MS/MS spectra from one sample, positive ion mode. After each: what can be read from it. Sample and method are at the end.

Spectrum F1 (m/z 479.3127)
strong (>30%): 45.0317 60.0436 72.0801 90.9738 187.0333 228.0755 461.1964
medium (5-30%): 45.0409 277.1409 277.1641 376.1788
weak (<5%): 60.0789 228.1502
Low-mass fragments fit 72.0801 C4H10N+, 60.0436 C2H6NO+. tR 4.6 min.

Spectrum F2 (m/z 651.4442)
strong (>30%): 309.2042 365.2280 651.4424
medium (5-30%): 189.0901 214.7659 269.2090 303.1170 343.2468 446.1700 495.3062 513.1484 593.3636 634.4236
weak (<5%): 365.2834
Best ion formula, uncertain: C35H64NaO9+. tR 4.7 min.
Peak assignments: 651.4424: precursor; 593.3636: C31H54NaO9+ (C4H10 lost); 365.2280: C19H34NaO5+; 189.0901: C12H13O2+

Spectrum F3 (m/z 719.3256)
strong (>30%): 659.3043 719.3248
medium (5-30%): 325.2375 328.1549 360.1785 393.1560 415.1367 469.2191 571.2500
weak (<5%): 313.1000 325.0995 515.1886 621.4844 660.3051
Best ion formula, uncertain: C35H52NaO14+. Confidence 0.59. tR 4.7 min.
Peak assignments: 719.3248: precursor; 571.2500: C29H40NaO10+ (C6H12O4 lost); 515.1886: C25H32NaO10+; 360.1785: C17H28O8+•; 325.2375: C19H33O4+

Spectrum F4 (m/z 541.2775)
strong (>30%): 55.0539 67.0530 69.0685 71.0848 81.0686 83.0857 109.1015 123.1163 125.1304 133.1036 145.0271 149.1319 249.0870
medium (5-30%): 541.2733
Low-mass fragments fit 149.1319 C11H17+, 123.1163 C9H15+, 109.1015 C8H13+, 83.0857 C6H11+, 71.0848 C5H11+, 69.0685 C5H9+, 55.0539 C4H7+. Candidate ion formulas, none certain: C29H42NaO8+ (86% of fragment height). tR 4.8 min.

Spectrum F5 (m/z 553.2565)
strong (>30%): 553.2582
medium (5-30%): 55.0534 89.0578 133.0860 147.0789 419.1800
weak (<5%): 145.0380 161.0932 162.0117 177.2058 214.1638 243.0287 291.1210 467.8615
Ion C33H38NaO6+, likely [M+Na]+ of C33H38O6; structure open. Another ion of the same compound would help confirm this. Confidence 0.80. tR 4.8 min.
Peak assignments: 553.2582: precursor; 419.1800: C24H28NaO5+ (C9H10O lost); 243.0287: C13H7O5+; 161.0932: C9H14NaO+; 147.0789: C10H11O+; 55.0534: C4H7+

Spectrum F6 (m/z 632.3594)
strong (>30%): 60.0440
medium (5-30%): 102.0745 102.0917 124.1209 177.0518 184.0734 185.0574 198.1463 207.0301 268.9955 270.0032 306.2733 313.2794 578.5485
Low-mass fragments fit 102.0917 C5H12NO+, 60.0440 C2H6NO+. tR 4.9 min.

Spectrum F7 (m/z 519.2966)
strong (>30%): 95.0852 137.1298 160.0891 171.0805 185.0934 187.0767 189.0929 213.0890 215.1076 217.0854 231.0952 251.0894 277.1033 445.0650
Best ion formula, uncertain: C29H43O8+. tR 4.9 min.

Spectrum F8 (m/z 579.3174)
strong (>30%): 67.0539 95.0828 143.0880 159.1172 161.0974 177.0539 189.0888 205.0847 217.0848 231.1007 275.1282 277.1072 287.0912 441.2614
Ion C31H47O10+, likely [M+H]+ of C31H46O10; structure open. This scan alone may not settle the call. Confidence 0.72. tR 4.9 min.
Peak assignments: 441.2614: C27H37O5+ (C4H10O5 lost); 287.0912: C16H15O5+; 277.1072: C15H17O5+; 275.1282: C16H19O4+; 231.1007: C14H15O3+; 217.0848: C13H13O3+; 205.0847: C12H13O3+; 177.0539: C10H9O3+; 159.1172: C12H15+; 67.0539: C5H7+

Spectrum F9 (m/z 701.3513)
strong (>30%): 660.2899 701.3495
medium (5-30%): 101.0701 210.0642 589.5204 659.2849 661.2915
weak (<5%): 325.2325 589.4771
Best ion formula, uncertain: C36H54NaO12+. This scan alone may not settle the call. tR 4.9 min.

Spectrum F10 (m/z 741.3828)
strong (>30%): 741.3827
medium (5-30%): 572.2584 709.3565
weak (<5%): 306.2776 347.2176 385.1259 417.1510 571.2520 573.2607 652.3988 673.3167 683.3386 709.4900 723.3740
Neutral losses: CH4O to 709.3565. Candidate ion formulas, none certain: C33H63N2O12P2+ (96% of fragment height). tR 5.0 min.

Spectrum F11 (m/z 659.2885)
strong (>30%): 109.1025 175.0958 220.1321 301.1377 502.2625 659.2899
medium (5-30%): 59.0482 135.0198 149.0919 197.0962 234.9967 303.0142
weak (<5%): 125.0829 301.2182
Best ion formula, uncertain: C33H50NaO8P2+. Another ion of the same compound would help confirm this. tR 5.0 min.

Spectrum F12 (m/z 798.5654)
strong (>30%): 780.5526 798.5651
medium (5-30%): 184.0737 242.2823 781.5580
Ion C44H81NO9P+, likely [M+H]+ of C44H80NO9P; structure open. This scan alone may not settle the call. Confidence 0.83. tR 5.0 min.
Peak assignments: 798.5651: precursor; 780.5526: C44H79NO8P+ (H2O lost); 242.2823: C16H36N+

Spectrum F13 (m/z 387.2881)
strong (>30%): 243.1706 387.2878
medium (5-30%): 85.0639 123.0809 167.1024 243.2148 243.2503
Best ion formula, uncertain: C23H40NaO3+. Confidence 0.65. tR 5.0 min.
Peak assignments: 387.2878: precursor; 243.1706: C15H24NaO+ (C8H16O2 lost); 167.1024: C8H16NaO2+; 123.0809: C8H11O+; 85.0639: C5H9O+

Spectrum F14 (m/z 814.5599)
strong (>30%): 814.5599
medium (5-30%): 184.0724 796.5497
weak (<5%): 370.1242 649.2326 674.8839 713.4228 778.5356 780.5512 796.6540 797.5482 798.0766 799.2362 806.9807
Best ion formula, uncertain: C44H81NO10P+. Confidence 0.83. tR 5.1 min.
Peak assignments: 814.5599: precursor; 796.5497: C44H79NO9P+ (H2O lost); 778.5356: C44H77NO8P+ (2 H2O lost); 184.0724: C5H15NO4P+

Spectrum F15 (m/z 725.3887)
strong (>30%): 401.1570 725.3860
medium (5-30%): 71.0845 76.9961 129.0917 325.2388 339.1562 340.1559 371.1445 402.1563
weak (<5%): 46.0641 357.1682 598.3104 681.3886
Low-mass fragments fit 129.0917 C7H13O2+, 71.0845 C5H11+. tR 5.1 min.

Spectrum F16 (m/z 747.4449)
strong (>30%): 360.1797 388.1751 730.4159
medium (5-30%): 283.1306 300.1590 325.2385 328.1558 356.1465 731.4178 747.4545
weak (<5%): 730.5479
Neutral losses: NH3 to 730.4159. Candidate ion formulas, none certain: C46H59N4O5+ (95% of fragment height); C40H63N2O11+ (95% of fragment height). tR 5.1 min.

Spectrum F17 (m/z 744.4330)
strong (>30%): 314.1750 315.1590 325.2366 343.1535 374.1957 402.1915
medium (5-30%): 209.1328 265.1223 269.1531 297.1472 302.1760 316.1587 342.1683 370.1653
Candidate ion formulas, none certain: C41H62NO11+ (97% of fragment height). tR 5.2 min.

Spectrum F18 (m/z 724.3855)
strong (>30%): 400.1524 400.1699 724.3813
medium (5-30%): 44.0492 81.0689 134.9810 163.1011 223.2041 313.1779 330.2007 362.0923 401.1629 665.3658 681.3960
Low-mass fragments fit 44.0492 C2H6N+. tR 5.4 min.

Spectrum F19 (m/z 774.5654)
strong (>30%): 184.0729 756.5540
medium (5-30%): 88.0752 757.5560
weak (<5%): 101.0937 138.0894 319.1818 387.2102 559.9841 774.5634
Ion C42H81NO9P+, likely [M+H]+ of C42H80NO9P; structure open. Confidence 0.77. tR 5.4 min.
Peak assignments: 774.5634: precursor; 756.5540: C42H79NO8P+ (H2O lost); 184.0729: C5H15NO4P+; 88.0752: C4H10NO+

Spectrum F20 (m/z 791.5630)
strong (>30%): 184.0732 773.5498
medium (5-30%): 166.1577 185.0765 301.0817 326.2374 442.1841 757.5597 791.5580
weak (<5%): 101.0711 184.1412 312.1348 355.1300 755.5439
Tentatively the lipid PC 34:2;O2 (C42H80NO10P, [M+H]+). What was isolated is the M+1 isotope of that ion. Confidence 0.52. tR 5.4 min.

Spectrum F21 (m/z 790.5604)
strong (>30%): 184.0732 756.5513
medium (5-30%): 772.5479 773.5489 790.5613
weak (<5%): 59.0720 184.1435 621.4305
Best ion formula, uncertain: C42H81NO10P+. Confidence 0.69. tR 5.5 min.
Peak assignments: 790.5613: precursor; 772.5479: C42H79NO9P+ (H2O lost); 184.0732: C5H15NO4P+

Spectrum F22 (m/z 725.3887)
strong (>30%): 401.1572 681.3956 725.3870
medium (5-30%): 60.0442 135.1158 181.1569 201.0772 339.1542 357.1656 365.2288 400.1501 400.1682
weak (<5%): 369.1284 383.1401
Neutral losses: CO2 to 681.3956. Low-mass fragments fit 135.1158 C10H15+, 60.0442 C2H6NO+. tR 5.5 min.

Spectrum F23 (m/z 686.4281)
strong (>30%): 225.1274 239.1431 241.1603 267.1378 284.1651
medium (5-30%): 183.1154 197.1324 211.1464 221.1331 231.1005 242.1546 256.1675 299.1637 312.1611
Unassigned. tR 5.5 min.

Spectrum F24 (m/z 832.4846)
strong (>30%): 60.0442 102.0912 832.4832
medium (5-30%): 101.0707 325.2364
Low-mass fragments fit 101.0707 C4H9N2O+, 60.0442 C2H6NO+. tR 5.6 min.

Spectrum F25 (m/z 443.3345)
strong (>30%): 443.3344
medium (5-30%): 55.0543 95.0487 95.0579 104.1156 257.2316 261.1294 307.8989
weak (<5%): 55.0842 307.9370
Best ion formula, uncertain: C23H48NaO6+. This scan alone may not settle the call. Confidence 0.65. tR 5.7 min.
Chance of each structure for C23H48O6 [M+Na]+: 0.18 2-[2-[2-[2-(2-tridecoxyethoxy)ethoxy]ethoxy]ethoxy]ethanol, CCCCCCCCCCCCCOCCOCCOCCOCCOCCO; 0.82 other
Peak assignments: 443.3344: precursor; 261.1294: C10H22NaO6+ (C13H26 lost); 95.0487: C6H7O+; 55.0543: C4H7+

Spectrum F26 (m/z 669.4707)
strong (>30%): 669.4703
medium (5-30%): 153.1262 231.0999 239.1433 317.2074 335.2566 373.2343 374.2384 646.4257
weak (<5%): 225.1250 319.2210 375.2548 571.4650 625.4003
Unassigned. tR 5.8 min.

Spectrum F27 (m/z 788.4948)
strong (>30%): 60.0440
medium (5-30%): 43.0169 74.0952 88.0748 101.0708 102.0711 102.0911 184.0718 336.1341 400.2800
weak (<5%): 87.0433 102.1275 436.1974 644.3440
Low-mass fragments fit 101.0708 C4H9N2O+, 88.0748 C4H10NO+, 74.0952 C4H12N+, 60.0440 C2H6NO+, 43.0169 C2H3O+. tR 5.8 min.

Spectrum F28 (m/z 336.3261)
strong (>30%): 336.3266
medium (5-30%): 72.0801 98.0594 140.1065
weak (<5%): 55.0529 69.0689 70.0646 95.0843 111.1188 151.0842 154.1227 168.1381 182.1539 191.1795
Ion C22H42NO+, likely [M+H]+ of C22H41NO; structure open. Confidence 0.95. tR 5.9 min.
Peak assignments: 336.3266: precursor; 191.1795: C14H23+ (C8H19NO lost); 182.1539: C11H20NO+ (C11H22 lost); 168.1381: C10H18NO+ (C12H24 lost); 154.1227: C9H16NO+ (C13H26 lost); 140.1065: C8H14NO+ (C14H28 lost); 98.0594: C5H8NO+; 95.0843: C7H11+; 72.0801: C4H10N+; 70.0646: C4H8N+; 69.0689: C5H9+; 55.0529: C4H7+

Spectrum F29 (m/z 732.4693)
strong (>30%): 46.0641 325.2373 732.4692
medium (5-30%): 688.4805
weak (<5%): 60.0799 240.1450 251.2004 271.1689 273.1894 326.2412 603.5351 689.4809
Neutral losses: CO2 to 688.4805. Low-mass fragments fit 46.0641 C2H8N+. tR 5.9 min.

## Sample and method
Species: Thapsia garganica
Preparation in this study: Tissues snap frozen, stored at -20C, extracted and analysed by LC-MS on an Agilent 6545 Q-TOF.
Data set: Thapsia Chemical Defense
Tags: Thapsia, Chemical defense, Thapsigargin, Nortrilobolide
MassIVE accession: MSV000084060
